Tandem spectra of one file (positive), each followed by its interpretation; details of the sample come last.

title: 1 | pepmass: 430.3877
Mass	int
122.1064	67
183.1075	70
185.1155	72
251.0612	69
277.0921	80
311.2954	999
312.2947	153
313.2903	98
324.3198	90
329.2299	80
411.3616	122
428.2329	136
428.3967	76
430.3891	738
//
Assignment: Best ion formula, uncertain: C25H52NO4+. Confidence 0.59. RT = 6.5 min.
Fragment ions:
m/z 311.2954 C20H39O2+
m/z 313.2903 C23H37+
m/z 430.3891 C25H52NO4+ precursor

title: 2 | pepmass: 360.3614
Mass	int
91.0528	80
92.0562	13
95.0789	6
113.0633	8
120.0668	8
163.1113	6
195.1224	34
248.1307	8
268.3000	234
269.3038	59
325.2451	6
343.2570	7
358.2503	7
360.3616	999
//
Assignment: Composition C25H46N+; not identified further. Class: Benzene and substituted derivatives. This scan alone may not settle the call. Confidence 0.98. RT = 6.6 min.
Fragment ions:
m/z 268.3000 C18H38N+
m/z 360.3616 C25H46N+ precursor

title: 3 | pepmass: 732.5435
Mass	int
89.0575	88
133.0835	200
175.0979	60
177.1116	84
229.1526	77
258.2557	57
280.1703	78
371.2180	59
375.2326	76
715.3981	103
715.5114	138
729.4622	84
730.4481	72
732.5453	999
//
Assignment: Best ion formula, uncertain: C36H78NO13+. RT = 6.5 min

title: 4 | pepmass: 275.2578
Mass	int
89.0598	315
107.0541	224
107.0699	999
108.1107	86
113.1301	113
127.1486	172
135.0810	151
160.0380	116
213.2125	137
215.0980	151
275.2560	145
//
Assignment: C16H35O3+; most likely C16H34O3 as [M+H]+. No structure assigned. Confidence 0.72. RT = 6.7 min.
Possible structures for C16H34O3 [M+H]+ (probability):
2-(2-dodecoxyethoxy)ethanol, CCCCCCCCCCCCOCCOCCO, p=0.51
other, p=0.49
Fragment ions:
m/z 107.0699 C4H11O3+
m/z 127.1486 C9H19+
m/z 275.2560 C16H35O3+ precursor

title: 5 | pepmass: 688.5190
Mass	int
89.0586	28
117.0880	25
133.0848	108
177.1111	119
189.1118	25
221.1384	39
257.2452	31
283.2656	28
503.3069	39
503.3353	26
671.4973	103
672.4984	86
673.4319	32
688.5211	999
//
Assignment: Best ion formula, uncertain: C34H74NO12+. RT = 6.5 min

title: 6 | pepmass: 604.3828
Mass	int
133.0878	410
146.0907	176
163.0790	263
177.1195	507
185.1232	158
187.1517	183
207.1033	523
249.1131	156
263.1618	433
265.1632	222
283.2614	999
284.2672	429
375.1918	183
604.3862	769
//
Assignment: Best ion formula, uncertain: C34H54NO8+. This scan alone may not settle the call. RT = 6.7 min

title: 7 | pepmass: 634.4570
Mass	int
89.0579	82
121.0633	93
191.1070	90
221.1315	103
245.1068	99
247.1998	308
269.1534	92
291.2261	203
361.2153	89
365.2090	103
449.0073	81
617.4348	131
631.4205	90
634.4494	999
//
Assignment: Best ion formula, uncertain: C33H64NO10+. This scan alone may not settle the call. RT = 6.4 min

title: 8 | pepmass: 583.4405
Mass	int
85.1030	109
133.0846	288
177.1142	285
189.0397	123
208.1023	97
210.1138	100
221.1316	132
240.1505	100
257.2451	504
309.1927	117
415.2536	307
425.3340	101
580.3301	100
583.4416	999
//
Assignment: Composition C30H63O10+; not identified further. This scan alone may not settle the call. RT = 6.6 min

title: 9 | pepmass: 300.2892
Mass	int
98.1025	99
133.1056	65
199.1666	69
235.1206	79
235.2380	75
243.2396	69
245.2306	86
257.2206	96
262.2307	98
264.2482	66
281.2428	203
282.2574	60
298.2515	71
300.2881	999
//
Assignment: Best ion formula, uncertain: C18H38NO2+. RT = 6.7 min

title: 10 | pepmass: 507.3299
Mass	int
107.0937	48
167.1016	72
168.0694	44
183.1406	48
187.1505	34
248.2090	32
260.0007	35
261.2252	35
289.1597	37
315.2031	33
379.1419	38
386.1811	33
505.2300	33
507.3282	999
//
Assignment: Best ion formula, uncertain: C27H48NaO7+. Another ion of the same compound would help confirm this. RT = 6.4 min

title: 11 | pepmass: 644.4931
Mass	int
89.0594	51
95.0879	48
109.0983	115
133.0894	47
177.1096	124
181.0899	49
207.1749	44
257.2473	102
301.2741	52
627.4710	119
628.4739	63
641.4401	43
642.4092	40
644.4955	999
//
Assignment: Best ion formula, uncertain: C32H70NO11+. RT = 6.5 min

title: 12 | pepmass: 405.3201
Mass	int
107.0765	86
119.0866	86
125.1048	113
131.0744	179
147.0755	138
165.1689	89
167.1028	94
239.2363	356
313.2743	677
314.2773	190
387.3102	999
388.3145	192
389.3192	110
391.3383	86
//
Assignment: C22H45O6+; most likely C22H44O6 as [M+H]+. No structure assigned. Class: Glycerolipids. This scan alone may not settle the call. Confidence 0.91. RT = 6.8 min.
Fragment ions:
m/z 119.0866 C9H11+
m/z 239.2363 C16H31O+
m/z 313.2743 C19H37O3+
m/z 387.3102 C22H43O5+

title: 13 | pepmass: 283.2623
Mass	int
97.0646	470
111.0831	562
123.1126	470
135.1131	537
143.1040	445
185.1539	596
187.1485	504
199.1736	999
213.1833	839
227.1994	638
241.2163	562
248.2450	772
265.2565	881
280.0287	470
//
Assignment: C18H35O2+; most likely C18H34O2 as [M+H]+. No structure assigned. Much of the strong signal is not assigned to this ion. RT = 6.4 min

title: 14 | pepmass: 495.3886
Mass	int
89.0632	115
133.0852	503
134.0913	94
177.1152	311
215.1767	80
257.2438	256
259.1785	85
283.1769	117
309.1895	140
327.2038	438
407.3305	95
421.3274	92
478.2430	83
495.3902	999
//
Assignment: Best ion formula, uncertain: C26H55O8+. RT = 6.6 min

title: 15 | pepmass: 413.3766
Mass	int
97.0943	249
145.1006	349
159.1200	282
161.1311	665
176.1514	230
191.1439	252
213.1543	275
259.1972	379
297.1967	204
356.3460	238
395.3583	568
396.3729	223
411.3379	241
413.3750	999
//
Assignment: Best ion formula, uncertain: C29H49O+. Much of the strong signal is not assigned to this ion. RT = 6.8 min

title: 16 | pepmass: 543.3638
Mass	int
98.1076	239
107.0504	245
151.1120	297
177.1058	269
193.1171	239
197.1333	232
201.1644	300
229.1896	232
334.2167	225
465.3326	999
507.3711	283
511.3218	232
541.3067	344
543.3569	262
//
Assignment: Best ion formula, uncertain: C33H51O6+. This scan alone may not settle the call. RT = 6.5 min

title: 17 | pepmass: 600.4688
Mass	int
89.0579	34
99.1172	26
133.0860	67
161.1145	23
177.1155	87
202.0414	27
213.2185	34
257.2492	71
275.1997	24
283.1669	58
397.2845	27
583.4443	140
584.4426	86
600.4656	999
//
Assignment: Composition C30H66NO10+; not identified further. RT = 6.6 min

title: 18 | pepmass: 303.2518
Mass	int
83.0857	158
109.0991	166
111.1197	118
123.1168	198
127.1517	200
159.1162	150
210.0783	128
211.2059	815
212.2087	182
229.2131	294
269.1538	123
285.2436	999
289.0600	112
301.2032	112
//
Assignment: Probably MG 14:0, C17H34O4, as [M+H]+. Confidence 0.88. RT = 6.5 min.
Fragment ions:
m/z 83.0857 C6H11+
m/z 123.1168 C9H15+
m/z 159.1162 C12H15+
m/z 211.2059 C14H27O+
m/z 285.2436 C17H33O3+

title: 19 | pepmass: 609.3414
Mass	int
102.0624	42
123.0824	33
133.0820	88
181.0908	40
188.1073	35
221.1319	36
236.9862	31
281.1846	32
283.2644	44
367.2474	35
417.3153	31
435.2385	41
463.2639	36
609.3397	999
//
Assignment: Best ion formula, uncertain: C34H50NaO8+. Another ion of the same compound would help confirm this. RT = 6.7 min

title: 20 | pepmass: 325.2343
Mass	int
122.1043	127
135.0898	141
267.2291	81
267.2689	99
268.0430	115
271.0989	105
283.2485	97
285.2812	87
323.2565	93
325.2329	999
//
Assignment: Best ion formula, uncertain: C17H34NaO4+. This scan alone may not settle the call. RT = 6.5 min

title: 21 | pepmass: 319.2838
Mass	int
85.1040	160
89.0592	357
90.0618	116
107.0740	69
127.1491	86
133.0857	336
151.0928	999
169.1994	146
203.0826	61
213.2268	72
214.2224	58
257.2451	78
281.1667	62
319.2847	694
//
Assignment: Composition C18H39O4+; not identified further. This scan alone may not settle the call. RT = 6.6 min

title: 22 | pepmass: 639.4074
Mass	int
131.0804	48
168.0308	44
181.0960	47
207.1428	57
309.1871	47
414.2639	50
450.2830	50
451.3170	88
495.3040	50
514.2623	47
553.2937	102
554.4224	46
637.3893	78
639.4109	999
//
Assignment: Best ion formula, uncertain: C33H60NaO10+. Another ion of the same compound would help confirm this. RT = 6.4 min

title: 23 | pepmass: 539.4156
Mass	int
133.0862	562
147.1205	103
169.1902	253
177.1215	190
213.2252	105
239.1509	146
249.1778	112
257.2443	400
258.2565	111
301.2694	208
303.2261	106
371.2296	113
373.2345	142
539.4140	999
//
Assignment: Best ion formula, uncertain: C28H59O9+. RT = 6.6 min

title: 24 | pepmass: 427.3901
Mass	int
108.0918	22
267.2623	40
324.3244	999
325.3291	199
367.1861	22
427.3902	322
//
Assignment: Tentatively carboxymethyl-dimethyl-[3-(octadecanoylamino)propyl]azanium, CCCCCCCCCCCCCCCCCC(=O)NCCC[N+](C)(C)CC(=O)[O-] or a related isomer (C25H50N2O3, [M+H]+). This scan alone may not settle the call. Confidence 0.55. RT = 6.4 min.
Possible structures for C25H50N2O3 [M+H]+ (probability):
carboxymethyl-dimethyl-[3-(octadecanoylamino)propyl]azanium, CCCCCCCCCCCCCCCCCC(=O)NCCC[N+](C)(C)CC(=O)[O-], p=0.55
CC(C)CCCCCCCCCCCCCCC(=O)NCCC[N+](C)(C)CC(=O)[O-], p=0.04
other, p=0.41
Fragment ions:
m/z 324.3244 C21H42NO+
m/z 427.3902 C25H51N2O3+ precursor

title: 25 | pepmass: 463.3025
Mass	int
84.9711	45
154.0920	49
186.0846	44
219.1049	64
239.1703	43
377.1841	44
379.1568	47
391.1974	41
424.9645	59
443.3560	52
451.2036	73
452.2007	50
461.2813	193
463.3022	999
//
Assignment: Best ion formula, uncertain: C25H44NaO6+. Another ion of the same compound would help confirm this. RT = 6.4 min

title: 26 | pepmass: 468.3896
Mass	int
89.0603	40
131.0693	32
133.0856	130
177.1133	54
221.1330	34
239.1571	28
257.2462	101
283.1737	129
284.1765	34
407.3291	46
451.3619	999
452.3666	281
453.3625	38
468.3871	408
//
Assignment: Tentatively Hexaethylene glycol monododecyl ether, CCCCCCCCCCCCOCCOCCOCCOCCOCCOCCO or a related isomer (C24H50O7, [M+NH4]+). Class: Organooxygen compounds. Confidence 0.69. RT = 6.6 min.
Possible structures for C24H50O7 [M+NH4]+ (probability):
Hexaethylene glycol monododecyl ether, CCCCCCCCCCCCOCCOCCOCCOCCOCCOCCO, p=0.69
other, p=0.31
Fragment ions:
m/z 257.2462 C16H33O2+
m/z 283.1737 C12H27O7+
m/z 451.3619 C24H51O7+
m/z 468.3871 C24H54NO7+ precursor

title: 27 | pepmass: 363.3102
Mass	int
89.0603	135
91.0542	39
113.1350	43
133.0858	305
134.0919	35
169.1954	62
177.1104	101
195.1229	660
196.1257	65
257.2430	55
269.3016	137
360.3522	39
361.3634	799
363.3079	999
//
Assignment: Composition C20H43O5+; not identified further. Class: Organooxygen compounds. This scan alone may not settle the call. Confidence 0.94. RT = 6.6 min.
Fragment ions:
m/z 91.0542 C7H7+
m/z 169.1954 C12H25+
m/z 195.1229 C8H19O5+
m/z 363.3079 C20H43O5+ precursor

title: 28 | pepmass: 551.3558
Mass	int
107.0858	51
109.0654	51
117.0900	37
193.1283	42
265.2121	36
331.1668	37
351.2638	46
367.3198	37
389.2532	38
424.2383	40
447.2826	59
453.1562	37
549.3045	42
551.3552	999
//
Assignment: Composition C29H52NaO8+; not identified further. This scan alone may not settle the call. RT = 6.4 min

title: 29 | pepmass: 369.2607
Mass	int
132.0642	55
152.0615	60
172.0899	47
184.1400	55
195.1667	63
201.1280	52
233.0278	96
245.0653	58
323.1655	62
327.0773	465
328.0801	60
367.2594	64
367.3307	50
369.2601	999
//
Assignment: Best ion formula, uncertain: C19H38NaO5+. Another ion of the same compound would help confirm this. RT = 6.5 min

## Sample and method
Species: Homo sapiens
Acquired on: maXis
Study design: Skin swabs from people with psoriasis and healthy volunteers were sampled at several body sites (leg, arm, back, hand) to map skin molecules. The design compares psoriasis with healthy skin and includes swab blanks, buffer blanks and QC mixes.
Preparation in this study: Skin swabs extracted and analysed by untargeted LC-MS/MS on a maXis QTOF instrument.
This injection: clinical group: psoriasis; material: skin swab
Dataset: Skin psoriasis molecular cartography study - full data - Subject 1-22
